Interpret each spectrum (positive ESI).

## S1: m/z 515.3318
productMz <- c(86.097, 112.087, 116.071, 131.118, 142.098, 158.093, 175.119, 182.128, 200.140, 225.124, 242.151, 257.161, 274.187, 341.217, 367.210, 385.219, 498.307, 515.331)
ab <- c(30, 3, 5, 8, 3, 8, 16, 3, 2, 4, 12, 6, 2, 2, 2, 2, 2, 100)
assignment <- c("C5H12N+", "C5H10N3+", "C5H10NO2+", "C6H15N2O+", "C6H12N3O+", "C6H12N3O2+", "C6H15N4O2+", "C9H16N3O+", "C9H18N3O2+", "C11H17N2O3+", "C11H20N3O3+", "C11H21N4O3+", "C11H24N5O3+", NA, "C16H27N6O4+", "C16H29N6O5+", NA, "precursor")
Interpretation: Ion formula probably C22H43N8O6+. Confidence 0.71. Elutes at 1.2 min.

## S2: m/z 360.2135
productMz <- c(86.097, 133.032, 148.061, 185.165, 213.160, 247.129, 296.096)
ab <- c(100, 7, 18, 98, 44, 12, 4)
assignment <- c("C5H12N+", NA, "C5H10NO4+", "C10H21N2O+", "C11H21N2O2+", "C10H19N2O5+", NA)
Interpretation: Tentatively Ile-Val-Glu, CCC(C)C(N)C(=O)NC(C(=O)NC(CCC(=O)O)C(=O)O)C(C)C or a related isomer (C16H29N3O6, [M+H]+). Confidence 0.52. Elutes at 1.2 min.
Chance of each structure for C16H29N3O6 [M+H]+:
  18% Leu-Val-Glu, CC(C)CC(N)C(=O)NC(C(=O)NC(CCC(=O)O)C(=O)O)C(C)C
  9% Ile-Val-Glu, CCC(C)C(N)C(=O)NC(C(=O)NC(CCC(=O)O)C(=O)O)C(C)C
  4% Val-Leu-Glu, CC(C)CC(NC(=O)C(N)C(C)C)C(=O)NC(CCC(=O)O)C(=O)O
  69% none of these

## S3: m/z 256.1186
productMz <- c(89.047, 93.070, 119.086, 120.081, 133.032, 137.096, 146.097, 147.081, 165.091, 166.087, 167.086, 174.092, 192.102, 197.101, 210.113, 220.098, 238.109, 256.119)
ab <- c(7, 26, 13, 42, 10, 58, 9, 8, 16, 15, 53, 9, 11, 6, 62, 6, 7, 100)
assignment <- c(NA, "C7H9+", "C9H11+", "C8H10N+", NA, "C9H13O+", "C10H12N+", "C10H11O+", "C10H13O2+", "C9H12NO2+", NA, "C11H12NO+", "C11H14NO2+", NA, "C11H16NO3+", "C12H14NO3+", NA, "precursor")
Interpretation: C12H18NO5+; most likely C12H17NO5 as [M+H]+. No structure assigned. Likely class: Carboxylic acids and derivatives. Confidence 0.82. Elutes at 1.0 min.

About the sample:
Sample origin: Mus musculus
Acquired on: Q Exactive
Study design: Fecal metabolomics of mice in four groups combining bile salt hydrolase status (BSH+ or BSH-) with air or intermittent hypoxia exposure. The study asks how hypoxia and bile salt hydrolase activity change the fecal bile acid and metabolite profile.
Material: feces
Title: IHCair BSH mouse fecal QE
